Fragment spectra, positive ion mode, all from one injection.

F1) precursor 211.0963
99.0441 = 68 C5H7O2+, 105.0335 = 610 C7H5O+, 106.0370 = 66, 114.0549 = 111, 149.0598 = 1000 C9H9O2+ (C2H6O2 lost)
150.0632 = 119
Annotation: Tentatively 2-(2-Hydroxyethoxy)ethyl benzoate, O=C(OCCOCCO)c1ccccc1 or a related isomer (C11H14O4, [M+H]+). Likely class: Benzene and substituted derivatives. Eluted at 65 s.
Candidates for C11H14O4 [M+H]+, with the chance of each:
  2-(2-Hydroxyethoxy)ethyl benzoate, O=C(OCCOCCO)c1ccccc1, p=0.43
  not listed, p=0.57

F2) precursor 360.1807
105.0336 = 487 C7H5O+, 116.9743 = 48, 143.9872 = 42, 149.0595 = 231 C9H9O2+, 163.0753 = 1000 C10H11O2+
164.0789 = 100, 213.1740 = 47, 230.8363 = 48
Annotation: [M+NH4]+ of C20H22O5; best candidate, uncertain: Di(propylene glycol) dibenzoate, CC(COCC(C)OC(=O)c1ccccc1)OC(=O)c1ccccc1. Eluted at 66 s.
Candidates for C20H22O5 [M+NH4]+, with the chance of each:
  Di(propylene glycol) dibenzoate, CC(COCC(C)OC(=O)c1ccccc1)OC(=O)c1ccccc1, p=0.61
  2-(2-benzoyloxypropoxy)propyl benzoate, CC(COC(=O)c1ccccc1)OCC(C)OC(=O)c1ccccc1, p=0.14
  2-(1-benzoyloxypropan-2-yloxy)propyl benzoate, CC(COC(=O)c1ccccc1)OC(C)COC(=O)c1ccccc1, p=0.06
  3-(3-benzoyloxypropoxy)propyl benzoate, O=C(OCCCOCCCOC(=O)c1ccccc1)c1ccccc1, p=0.04
  not listed, p=0.15

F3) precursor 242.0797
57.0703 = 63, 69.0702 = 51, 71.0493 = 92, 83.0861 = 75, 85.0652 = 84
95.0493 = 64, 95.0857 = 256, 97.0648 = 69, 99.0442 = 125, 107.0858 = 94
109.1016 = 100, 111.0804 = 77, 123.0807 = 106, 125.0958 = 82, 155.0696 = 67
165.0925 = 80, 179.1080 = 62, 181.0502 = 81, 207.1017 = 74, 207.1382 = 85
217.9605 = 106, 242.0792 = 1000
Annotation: By mass alone: 107.0858 C8H11+, 95.0857 C7H11+, 83.0861 C6H11+, 69.0702 C5H9+, 57.0703 C4H9+. Eluted at 66 s.

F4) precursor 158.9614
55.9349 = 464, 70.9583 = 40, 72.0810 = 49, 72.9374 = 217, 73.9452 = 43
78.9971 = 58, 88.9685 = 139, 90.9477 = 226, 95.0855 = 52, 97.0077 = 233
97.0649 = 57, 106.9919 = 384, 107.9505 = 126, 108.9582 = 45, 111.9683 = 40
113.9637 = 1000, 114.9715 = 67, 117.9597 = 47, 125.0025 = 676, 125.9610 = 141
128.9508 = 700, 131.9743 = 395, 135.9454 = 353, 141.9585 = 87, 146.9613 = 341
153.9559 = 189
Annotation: Reads as inorganic or metal-containing ion. Eluted at 66 s.

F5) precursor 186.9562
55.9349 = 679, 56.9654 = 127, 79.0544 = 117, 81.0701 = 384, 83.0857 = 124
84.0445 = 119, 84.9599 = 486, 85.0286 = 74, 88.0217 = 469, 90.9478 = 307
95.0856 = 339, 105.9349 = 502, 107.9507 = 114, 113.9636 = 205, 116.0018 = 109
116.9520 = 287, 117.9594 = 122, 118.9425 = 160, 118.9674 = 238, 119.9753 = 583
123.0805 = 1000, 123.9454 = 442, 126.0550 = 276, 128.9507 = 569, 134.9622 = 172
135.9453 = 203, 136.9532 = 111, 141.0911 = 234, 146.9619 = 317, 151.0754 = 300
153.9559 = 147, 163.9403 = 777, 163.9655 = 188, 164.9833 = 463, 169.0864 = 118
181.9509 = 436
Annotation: Reads as inorganic or metal-containing ion. Eluted at 67 s.

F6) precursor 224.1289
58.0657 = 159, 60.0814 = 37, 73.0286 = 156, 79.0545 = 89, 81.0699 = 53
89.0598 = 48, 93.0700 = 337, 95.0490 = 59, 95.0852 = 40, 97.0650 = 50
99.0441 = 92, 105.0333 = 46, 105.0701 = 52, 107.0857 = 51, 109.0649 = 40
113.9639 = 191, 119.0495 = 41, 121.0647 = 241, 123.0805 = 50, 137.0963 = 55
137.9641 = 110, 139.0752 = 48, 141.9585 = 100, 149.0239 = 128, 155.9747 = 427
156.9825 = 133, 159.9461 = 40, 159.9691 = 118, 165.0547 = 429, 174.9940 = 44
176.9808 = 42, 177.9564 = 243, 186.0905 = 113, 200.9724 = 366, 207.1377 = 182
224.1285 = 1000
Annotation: The ion is C12H18NO3+. This scan alone may not settle the call. Eluted at 67 s.

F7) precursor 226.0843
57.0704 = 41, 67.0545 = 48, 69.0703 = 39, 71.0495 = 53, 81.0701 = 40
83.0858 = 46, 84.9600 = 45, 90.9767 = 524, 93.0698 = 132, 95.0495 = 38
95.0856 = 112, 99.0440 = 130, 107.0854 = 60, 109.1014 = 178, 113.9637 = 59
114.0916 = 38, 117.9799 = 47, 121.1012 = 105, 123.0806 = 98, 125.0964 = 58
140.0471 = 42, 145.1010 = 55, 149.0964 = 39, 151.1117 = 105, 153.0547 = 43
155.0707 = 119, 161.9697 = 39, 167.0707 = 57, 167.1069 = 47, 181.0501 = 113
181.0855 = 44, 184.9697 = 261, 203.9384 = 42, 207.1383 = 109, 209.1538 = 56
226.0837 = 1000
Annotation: Best ion formula, uncertain: C12H13NNaO2+. Another ion of the same compound would help confirm this. Eluted at 68 s.

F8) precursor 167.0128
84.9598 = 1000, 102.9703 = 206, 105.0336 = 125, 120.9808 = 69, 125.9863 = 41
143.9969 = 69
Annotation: Reads as inorganic or metal-containing ion. Eluted at 69 s.

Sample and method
Organism or sample type: Homo sapiens
Acquired on: Q Exactive
Run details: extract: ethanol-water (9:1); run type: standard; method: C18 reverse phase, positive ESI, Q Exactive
